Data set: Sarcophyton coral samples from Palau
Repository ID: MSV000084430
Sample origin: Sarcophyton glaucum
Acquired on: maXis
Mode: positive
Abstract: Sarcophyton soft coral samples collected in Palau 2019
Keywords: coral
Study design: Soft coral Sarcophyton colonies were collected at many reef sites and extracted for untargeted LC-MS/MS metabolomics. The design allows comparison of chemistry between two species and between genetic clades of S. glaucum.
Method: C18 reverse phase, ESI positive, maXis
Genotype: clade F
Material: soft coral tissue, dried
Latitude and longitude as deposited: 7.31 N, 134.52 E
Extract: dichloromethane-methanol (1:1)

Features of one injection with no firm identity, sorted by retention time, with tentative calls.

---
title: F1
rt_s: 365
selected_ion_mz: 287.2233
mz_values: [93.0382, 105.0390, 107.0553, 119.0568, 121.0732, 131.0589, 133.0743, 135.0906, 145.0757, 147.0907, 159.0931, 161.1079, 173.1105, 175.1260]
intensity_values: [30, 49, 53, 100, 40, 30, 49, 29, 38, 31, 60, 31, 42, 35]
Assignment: Fragments with one fitting formula: 161.1079 C10H13N2+, 145.0757 C9H9N2+.

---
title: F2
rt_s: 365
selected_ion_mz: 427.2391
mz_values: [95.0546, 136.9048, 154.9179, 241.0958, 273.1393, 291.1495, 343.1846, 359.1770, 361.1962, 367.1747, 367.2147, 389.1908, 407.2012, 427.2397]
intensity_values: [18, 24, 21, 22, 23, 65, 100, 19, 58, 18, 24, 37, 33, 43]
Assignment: Tentative composition C28H31N2O2+. Some main peaks are unassigned, so the spectrum may be mixed.

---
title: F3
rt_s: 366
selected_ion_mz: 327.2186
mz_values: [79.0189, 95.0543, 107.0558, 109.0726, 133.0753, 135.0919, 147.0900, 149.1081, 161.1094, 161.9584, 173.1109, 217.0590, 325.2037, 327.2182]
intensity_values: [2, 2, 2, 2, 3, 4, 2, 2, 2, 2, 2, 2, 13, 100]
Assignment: Fragments with one fitting formula: 135.0919 C8H11N2+.

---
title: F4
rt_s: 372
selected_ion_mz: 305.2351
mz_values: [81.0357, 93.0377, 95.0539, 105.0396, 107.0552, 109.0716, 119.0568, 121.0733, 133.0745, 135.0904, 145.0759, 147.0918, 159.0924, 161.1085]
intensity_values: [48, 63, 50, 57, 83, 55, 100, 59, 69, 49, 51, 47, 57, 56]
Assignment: Fragments with one fitting formula: 147.0918 C9H11N2+, 145.0759 C9H9N2+.

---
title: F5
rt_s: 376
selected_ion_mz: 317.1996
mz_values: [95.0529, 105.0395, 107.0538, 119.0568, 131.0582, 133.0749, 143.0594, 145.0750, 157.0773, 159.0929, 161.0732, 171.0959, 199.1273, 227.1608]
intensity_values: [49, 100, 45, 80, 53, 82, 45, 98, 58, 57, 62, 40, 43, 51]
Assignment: No annotation.

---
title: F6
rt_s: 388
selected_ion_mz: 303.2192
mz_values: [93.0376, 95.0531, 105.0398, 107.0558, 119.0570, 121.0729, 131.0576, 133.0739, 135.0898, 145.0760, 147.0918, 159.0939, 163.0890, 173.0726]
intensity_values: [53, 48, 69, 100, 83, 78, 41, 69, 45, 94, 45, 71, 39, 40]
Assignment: Fragments with one fitting formula: 147.0918 C9H11N2+, 145.0760 C9H9N2+.

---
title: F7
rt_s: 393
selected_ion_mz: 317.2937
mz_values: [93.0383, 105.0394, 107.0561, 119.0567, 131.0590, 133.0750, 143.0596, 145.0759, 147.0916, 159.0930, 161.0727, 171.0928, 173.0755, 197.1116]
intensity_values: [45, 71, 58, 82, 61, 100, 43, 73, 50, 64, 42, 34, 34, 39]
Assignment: Fragments with one fitting formula: 147.0916 C9H11N2+.

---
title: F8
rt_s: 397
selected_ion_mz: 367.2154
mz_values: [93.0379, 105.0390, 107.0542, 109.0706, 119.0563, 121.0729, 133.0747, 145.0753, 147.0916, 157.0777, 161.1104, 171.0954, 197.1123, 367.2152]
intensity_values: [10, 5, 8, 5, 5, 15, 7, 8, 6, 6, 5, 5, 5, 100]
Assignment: Fragments with one fitting formula: 147.0916 C9H11N2+.

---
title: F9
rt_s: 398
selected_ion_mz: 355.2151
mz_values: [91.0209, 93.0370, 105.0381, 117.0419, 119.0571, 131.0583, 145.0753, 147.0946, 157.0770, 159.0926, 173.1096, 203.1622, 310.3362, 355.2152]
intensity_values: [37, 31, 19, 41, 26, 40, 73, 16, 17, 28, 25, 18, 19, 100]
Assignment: No confident match or formula.

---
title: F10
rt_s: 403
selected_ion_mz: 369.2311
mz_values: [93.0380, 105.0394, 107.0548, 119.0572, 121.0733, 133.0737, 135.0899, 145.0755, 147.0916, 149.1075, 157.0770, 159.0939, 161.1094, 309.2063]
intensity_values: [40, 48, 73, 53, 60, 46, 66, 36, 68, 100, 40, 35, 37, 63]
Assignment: Fragments with one fitting formula: 149.1075 C9H13N2+, 147.0916 C9H11N2+, 145.0755 C9H9N2+.

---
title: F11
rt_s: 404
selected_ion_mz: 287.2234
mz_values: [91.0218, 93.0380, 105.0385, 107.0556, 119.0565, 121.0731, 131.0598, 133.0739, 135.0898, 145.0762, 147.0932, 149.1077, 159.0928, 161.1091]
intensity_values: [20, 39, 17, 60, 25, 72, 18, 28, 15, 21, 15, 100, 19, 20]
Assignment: Fragments with one fitting formula: 149.1077 C9H13N2+, 145.0762 C9H9N2+, 131.0598 C8H7N2+.

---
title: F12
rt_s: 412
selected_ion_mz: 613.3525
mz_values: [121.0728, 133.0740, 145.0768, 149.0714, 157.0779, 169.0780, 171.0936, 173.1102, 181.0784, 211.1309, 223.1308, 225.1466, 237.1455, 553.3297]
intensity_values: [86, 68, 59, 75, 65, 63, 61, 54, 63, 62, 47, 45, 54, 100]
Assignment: Mass differences fit C2H4O2 to 553.3297.

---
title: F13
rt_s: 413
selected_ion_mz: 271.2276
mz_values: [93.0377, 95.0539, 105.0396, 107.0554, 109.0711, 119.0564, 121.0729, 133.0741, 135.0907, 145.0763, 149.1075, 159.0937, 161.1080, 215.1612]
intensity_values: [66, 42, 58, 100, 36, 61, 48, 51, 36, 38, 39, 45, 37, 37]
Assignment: Unknown.

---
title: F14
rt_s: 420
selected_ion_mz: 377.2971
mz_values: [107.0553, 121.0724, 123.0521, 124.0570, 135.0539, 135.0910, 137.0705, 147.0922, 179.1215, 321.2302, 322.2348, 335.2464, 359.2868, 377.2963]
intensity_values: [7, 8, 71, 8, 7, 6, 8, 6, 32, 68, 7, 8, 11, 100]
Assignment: Mass differences fit H2O to 359.2868. Fragments with one fitting formula: 147.0922 C9H11N2+.

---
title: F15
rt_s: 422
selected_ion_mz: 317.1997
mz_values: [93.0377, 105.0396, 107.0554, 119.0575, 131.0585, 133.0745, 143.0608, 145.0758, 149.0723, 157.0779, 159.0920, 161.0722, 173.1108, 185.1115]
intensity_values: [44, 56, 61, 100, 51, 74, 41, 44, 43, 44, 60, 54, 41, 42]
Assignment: Fragments with one fitting formula: 159.0920 C10H11N2+, 145.0758 C9H9N2+, 143.0608 C9H7N2+. Often a marker: 159.0920 (tryptophan immonium); isomers are possible.
